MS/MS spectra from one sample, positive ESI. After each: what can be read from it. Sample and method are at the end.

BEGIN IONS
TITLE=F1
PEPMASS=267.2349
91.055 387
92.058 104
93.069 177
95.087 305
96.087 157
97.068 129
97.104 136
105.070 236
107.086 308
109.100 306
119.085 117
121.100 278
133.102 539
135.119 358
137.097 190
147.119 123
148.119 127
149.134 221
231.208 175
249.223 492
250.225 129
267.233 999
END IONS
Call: Neutral losses: H2O to 249.223. tR 9.4 min.

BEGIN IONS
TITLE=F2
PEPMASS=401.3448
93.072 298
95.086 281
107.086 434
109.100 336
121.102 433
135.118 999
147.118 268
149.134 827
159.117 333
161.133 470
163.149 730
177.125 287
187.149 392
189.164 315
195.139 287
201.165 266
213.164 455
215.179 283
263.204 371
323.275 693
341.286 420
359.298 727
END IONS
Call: Neutral losses: C3H6 to 359.298. Best ion formula, uncertain: C27H45O2+. A better scan would help confirm this. tR 9.8 min.
Candidates for C27H44O2 [M+H]+, with the chance of each: Calcidiol, C=C1CCC(O)CC1=CC=C1CCCC2(C)C1CCC2C(C)CCCC(C)(C)O (15%) | C=CCC(O)CCC(C)C1CCC2C3CC=C4CC(O)CCC4(C)C3CCC12C (5%) | cholesta-5,7-dien-3beta,25-diol, CC(CCCC(C)(C)O)C1CCC2C3=CC=C4CC(O)CCC4(C)C3CCC21C (5%) | 25-epoxycholesterol, CC(CCC1OC1(C)C)C1CCC2C3CC=C4CC(O)CCC4(C)C3CCC12C (3%) | 22-ketocholesterol, CC(C)CCC(=O)C(C)C1CCC2C3CC=C4CC(O)CCC4(C)C3CCC12C (3%) | something else (69%)

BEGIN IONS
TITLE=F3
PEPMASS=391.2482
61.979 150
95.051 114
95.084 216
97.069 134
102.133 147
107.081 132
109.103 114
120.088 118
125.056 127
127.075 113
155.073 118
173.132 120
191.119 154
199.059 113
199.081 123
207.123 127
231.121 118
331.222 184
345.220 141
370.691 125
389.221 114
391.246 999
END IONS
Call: Best ion formula, uncertain: C21H36NaO5+. A better scan would help confirm this. Some main peaks are unassigned, so the spectrum may be mixed. tR 10.2 min.

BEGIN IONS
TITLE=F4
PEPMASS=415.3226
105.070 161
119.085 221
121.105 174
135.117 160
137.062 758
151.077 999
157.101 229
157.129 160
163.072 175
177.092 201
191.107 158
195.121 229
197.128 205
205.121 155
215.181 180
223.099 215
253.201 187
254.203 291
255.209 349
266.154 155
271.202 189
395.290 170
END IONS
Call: Best ion formula, uncertain: C27H43O3+. Some main peaks are unassigned, so the spectrum may be mixed. tR 9.9 min.

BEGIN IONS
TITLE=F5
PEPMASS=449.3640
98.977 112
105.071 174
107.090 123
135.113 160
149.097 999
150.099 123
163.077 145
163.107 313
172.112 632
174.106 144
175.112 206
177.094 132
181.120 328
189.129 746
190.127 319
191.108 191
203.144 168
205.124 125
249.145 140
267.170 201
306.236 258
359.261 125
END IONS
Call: Small ions: 172.112 C12H14N+, 163.107 C6H15N2O3+, 149.097 C10H13O+. tR 9.2 min.

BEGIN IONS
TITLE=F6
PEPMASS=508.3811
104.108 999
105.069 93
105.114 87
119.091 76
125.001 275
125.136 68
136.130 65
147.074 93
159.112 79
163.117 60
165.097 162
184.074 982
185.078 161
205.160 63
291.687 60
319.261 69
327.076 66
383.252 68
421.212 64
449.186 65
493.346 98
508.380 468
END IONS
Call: Small ions: 105.069 C8H9+. tR 9.7 min.

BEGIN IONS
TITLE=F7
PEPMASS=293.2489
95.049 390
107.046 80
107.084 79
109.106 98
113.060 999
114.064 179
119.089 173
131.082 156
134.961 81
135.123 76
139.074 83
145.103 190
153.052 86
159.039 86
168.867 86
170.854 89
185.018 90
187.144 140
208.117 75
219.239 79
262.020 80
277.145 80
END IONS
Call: Best ion formula, uncertain: C19H33O2+. A better scan would help confirm this. tR 10.2 min.

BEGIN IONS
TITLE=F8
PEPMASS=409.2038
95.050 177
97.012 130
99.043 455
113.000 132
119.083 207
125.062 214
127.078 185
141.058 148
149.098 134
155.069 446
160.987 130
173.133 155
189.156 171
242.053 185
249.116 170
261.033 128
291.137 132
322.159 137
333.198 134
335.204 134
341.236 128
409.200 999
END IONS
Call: Neutral losses: C2H2O3 to 335.204. Small ions: 95.050 C6H7O+. tR 9.8 min.

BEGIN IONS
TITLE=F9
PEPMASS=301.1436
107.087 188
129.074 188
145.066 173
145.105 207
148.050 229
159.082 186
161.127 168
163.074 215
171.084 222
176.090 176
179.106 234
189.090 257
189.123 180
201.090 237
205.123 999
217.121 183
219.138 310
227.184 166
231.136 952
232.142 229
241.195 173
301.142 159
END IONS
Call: Best ion formula, uncertain: C18H21O4+. tR 10.1 min.

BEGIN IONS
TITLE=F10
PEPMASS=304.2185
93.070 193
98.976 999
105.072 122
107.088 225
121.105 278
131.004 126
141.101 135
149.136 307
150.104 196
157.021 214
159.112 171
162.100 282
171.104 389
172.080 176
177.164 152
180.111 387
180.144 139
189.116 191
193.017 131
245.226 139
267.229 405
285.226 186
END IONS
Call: Small ions: 93.070 C7H9+. tR 9.4 min.

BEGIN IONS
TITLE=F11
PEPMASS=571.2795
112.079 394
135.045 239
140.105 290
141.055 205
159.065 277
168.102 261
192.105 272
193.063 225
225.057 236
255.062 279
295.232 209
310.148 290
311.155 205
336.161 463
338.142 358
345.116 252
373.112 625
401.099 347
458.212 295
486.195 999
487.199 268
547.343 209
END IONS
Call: The ion is C34H39N2O6+. A better scan would help confirm this. tR 9.6 min.

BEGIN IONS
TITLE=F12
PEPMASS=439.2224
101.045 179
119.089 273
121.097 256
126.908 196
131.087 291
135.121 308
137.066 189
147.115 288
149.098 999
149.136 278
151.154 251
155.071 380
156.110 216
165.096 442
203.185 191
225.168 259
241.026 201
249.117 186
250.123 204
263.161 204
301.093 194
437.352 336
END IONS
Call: No confident match or formula. tR 9.7 min.

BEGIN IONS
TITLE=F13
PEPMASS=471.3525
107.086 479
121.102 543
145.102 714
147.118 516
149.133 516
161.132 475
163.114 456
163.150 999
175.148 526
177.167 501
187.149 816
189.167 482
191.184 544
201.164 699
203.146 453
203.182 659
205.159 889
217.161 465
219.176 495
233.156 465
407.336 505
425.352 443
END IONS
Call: Neutral losses: CH2O2 + H2O to 407.336. Small ions: 149.133 C11H17+, 145.102 C11H13+, 107.086 C8H11+. tR 9.5 min.

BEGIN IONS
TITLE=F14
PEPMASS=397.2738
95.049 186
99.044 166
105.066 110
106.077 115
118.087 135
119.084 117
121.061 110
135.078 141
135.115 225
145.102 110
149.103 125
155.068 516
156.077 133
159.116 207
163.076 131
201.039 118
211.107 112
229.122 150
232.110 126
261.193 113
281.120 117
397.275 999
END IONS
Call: Main product ions: 159.116 C12H15+, 135.115 C10H15+, 99.044 C5H7O2+, 95.049 C6H7O+. Best ion formula, uncertain: C26H37O3+. Some main peaks are unassigned, so the spectrum may be mixed. tR 10.3 min.

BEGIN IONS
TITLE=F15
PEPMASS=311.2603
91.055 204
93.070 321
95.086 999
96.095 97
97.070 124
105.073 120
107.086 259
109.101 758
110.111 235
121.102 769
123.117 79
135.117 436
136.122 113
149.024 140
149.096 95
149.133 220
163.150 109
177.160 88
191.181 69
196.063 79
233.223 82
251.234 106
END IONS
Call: Best ion formula, uncertain: C19H35O3+. A better scan would help confirm this. tR 10.0 min.

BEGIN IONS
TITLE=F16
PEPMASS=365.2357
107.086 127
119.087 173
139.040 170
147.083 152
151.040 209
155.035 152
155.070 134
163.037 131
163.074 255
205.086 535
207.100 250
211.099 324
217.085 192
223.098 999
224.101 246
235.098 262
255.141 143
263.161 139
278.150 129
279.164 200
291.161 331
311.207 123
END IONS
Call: Small ions: 107.086 C8H11+. tR 9.3 min.

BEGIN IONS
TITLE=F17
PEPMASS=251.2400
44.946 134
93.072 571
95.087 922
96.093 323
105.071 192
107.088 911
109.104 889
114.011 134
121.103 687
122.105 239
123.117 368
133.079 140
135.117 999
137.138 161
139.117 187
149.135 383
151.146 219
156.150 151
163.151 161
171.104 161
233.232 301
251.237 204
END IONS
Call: Not annotated. tR 9.1 min.

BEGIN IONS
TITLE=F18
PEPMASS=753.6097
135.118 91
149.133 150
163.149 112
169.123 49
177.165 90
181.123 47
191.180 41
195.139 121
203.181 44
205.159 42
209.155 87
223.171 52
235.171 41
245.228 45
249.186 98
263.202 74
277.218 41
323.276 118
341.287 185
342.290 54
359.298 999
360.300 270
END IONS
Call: The ion is C48H81O6+. tR 10.0 min.

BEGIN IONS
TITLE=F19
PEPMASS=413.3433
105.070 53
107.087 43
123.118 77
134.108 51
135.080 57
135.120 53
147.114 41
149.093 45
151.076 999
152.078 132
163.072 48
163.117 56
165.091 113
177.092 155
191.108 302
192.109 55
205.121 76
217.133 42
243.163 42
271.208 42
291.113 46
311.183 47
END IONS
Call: Best ion formula, uncertain: C28H45O2+. A better scan would help confirm this. tR 10.1 min.
Candidates for C28H44O2 [M+H]+, with the chance of each: CC(C)=CCCC(C)CCCC(C)=CCCC1(C)CCc2cc(O)c(C)c(C)c2O1 (7%) | CC(=CCCC1(C)CCc2c(C)c(O)cc(C)c2O1)CCC=C(C)CCCC(C)C (3%) | something else (90%)

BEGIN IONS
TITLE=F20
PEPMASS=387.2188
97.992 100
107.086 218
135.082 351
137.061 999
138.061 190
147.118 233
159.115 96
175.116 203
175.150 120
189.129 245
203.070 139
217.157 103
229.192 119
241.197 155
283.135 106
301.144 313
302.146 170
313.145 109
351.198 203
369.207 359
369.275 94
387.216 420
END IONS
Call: Neutral losses: H2O to 369.207, 2 H2O to 351.198. Small ions: 107.086 C8H11+. tR 9.3 min.

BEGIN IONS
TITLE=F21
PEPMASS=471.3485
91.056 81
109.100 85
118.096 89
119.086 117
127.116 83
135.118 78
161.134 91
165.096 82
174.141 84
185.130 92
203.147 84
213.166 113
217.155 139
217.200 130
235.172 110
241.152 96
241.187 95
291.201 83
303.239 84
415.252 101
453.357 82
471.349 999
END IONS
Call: Best ion formula, uncertain: C30H47O4+. A better scan would help confirm this. tR 10.1 min.

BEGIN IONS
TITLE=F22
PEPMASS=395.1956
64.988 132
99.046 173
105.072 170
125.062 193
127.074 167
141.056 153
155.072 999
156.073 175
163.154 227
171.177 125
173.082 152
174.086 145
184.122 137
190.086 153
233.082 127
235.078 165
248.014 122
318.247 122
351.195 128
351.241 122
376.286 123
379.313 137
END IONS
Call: Likely formula C23H26N2O4 ([M+H]+, ion C23H27N2O4+). Some main peaks are unassigned, so the spectrum may be mixed. tR 9.3 min.

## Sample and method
Listed for the study as a whole: Homo sapiens, Rattus norvegicus
Mass spectrometer: maXis
Preparation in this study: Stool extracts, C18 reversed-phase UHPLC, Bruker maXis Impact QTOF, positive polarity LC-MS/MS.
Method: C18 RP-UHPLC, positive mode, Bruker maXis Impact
Material: stool
Title: Global Stool Dataset - C18-LC-MS/MS Positive polarity
Tags: Stool
